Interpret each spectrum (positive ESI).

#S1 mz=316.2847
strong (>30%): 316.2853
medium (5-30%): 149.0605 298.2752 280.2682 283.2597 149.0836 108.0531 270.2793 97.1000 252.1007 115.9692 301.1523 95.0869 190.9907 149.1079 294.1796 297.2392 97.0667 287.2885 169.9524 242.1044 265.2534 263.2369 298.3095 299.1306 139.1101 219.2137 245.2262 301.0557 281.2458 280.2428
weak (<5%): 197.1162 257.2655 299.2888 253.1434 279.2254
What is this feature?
Ion formula C18H38NO3+; adduct and structure open. Retention 393 s.

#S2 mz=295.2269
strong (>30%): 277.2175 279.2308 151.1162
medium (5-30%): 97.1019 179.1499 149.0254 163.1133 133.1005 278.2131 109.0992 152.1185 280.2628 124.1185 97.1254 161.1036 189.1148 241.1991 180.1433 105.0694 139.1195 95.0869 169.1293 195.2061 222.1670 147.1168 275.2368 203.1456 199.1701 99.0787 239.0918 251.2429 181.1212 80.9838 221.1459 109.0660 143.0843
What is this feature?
Ion formula C18H31O3+; adduct and structure open. Much of the strong signal is not assigned to this ion. Retention 393 s.

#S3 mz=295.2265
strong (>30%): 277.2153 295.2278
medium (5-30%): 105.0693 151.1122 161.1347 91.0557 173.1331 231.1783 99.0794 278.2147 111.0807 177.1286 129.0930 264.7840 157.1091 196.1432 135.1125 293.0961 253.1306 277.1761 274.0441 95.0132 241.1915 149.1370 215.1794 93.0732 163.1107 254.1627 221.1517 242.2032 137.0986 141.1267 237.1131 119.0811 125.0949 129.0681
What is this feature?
Ion formula C18H31O3+; adduct and structure open. Much of the strong signal is not assigned to this ion. Retention 380 s.

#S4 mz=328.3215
strong (>30%): 310.3100 [C20H40NO+]
medium (5-30%): 311.3155 292.2997 [C20H38N+] 328.3214 [precursor] 123.1151 310.2309 312.3142 135.1134 280.3015 157.0992 141.0230 163.1134 310.3693 209.0964 314.6796 95.0839 293.3065
weak (<5%): 239.2333 155.1073 [C9H15O2+] 281.3001 240.2367 181.0811 246.1517 149.1323 [C11H17+] 281.2289 119.0844 196.0905 199.1394 76.9213 111.1123 290.2934 309.2268 215.0834 285.2940 271.2248 272.2177
Which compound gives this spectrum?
Likely formula C20H41NO2 ([M+H]+, ion C20H42NO2+). (p = 0.85). Retention 375 s.
Possible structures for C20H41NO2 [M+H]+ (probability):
N,N-Dimethylsphingosine, CCCCCCCCCCCCCC=CC(O)C(CO)N(C)C (0.14)
not listed (0.86)

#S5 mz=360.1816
strong (>30%): 163.0760 [C10H11O2+]
medium (5-30%): 105.0339 [C7H5O+] 164.0789 338.1764 112.9238
weak (<5%): 136.0880 317.2061 339.2191 329.1455 187.1285 358.3448 245.0675 247.1696 287.1842 297.1194
What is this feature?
Ion formula C20H26NO5+; adduct and structure open. A better scan would help confirm this. (p = 0.91). Retention 376 s.

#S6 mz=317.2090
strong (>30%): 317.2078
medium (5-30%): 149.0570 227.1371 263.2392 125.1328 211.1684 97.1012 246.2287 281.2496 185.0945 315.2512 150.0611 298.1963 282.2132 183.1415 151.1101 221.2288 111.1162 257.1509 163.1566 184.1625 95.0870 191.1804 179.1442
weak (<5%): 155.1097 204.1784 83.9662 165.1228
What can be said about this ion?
Ion formula C18H30NaO3+; adduct and structure open. Another ion of the same compound would help confirm this. Retention 377 s.

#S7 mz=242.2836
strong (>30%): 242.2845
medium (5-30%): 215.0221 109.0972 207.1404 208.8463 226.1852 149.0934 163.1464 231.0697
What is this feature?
Tentative composition C16H36N+. A better scan would help confirm this. Retention 372 s.

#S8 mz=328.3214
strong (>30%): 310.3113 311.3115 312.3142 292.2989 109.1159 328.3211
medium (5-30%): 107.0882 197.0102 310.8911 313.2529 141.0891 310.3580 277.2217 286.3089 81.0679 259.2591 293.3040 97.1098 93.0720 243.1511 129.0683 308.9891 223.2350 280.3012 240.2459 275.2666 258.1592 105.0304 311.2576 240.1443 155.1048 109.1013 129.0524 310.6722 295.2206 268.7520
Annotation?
Ion formula C20H42NO2+; adduct and structure open. Much of the strong signal is not assigned to this ion. Retention 378 s.

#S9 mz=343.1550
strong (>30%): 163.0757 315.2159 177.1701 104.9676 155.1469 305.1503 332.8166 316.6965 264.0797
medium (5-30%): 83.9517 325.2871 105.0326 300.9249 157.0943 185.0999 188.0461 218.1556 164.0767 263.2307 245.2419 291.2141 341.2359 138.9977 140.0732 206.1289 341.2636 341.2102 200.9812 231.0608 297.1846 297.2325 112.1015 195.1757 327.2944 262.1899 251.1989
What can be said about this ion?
Likely formula C20H22O5 ([M+H]+, ion C20H23O5+). Much of the strong signal is not assigned to this ion. Retention 371 s.

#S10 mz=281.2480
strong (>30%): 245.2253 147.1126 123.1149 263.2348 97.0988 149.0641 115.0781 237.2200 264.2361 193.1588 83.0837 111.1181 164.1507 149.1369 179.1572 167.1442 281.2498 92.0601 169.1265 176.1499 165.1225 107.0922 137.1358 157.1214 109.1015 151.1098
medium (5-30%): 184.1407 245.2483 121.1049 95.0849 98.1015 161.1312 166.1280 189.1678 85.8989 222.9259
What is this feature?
Ion formula C18H33O2+; adduct and structure open. Much of the strong signal is not assigned to this ion. Retention 381 s.

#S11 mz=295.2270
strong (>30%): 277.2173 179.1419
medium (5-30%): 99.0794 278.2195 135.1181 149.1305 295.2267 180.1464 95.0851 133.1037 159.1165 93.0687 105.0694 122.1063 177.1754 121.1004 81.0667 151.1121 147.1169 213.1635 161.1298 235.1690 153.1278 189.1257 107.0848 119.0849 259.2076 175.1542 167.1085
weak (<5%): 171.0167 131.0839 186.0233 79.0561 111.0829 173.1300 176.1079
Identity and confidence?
Ion formula C18H31O3+; adduct and structure open. A better scan would help confirm this. Retention 376 s.

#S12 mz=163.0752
strong (>30%): 163.0754 [precursor] 105.0335 [C7H5O+]
medium (5-30%): 106.0366 96.9140 77.0417
weak (<5%): 132.0896 145.0601 147.0638 149.0667 86.0908 91.0520 135.0488 105.1347
Annotation?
Ion formula C10H11O2+; adduct and structure open. A better scan would help confirm this. (p = 0.97). Retention 377 s.
Possible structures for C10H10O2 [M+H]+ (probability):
Benzoylacetone, CC(=O)CC(=O)c1ccccc1 (0.37)
Allyl benzoate, C=CCOC(=O)c1ccccc1 (0.16)
not listed (0.47)

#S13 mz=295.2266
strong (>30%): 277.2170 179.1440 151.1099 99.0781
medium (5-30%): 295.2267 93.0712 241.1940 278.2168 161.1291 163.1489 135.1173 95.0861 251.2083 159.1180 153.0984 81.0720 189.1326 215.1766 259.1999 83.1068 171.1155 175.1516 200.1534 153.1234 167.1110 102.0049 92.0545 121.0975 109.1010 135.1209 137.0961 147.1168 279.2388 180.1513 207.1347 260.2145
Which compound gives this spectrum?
Ion formula C18H31O3+; adduct and structure open. Much of the strong signal is not assigned to this ion. Retention 378 s.

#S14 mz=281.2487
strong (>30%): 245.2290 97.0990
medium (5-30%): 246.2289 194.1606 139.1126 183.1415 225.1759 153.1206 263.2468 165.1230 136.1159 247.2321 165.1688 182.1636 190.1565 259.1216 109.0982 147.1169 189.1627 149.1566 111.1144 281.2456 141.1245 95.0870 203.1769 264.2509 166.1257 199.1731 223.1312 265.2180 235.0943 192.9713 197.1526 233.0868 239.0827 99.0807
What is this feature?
Ion formula C18H33O2+; adduct and structure open. A better scan would help confirm this. Much of the strong signal is not assigned to this ion. Retention 383 s.

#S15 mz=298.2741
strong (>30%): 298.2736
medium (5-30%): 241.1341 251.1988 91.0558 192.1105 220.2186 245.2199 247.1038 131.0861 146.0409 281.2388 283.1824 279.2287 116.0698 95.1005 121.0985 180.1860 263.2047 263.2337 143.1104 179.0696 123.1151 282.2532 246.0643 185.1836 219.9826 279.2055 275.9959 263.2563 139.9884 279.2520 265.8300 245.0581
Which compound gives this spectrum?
Tentative composition C18H36NO2+. Much of the strong signal is not assigned to this ion. Retention 388 s.

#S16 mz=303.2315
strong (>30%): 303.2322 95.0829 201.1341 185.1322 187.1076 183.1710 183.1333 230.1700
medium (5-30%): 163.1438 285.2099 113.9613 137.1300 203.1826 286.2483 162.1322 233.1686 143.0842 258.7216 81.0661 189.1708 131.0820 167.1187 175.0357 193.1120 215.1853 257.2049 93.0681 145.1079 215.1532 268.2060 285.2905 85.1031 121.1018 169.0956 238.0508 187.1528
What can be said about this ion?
Tentative composition C20H31O2+. A better scan would help confirm this. Much of the strong signal is not assigned to this ion. Retention 382 s.

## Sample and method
Organism or sample type: Homo sapiens
Instrument: maXis
Method: C18 reverse phase, ESI positive, maXis
Extract: ethanol-water (1:1)
Clinical group: psoriasis
Material: skin swab
Title: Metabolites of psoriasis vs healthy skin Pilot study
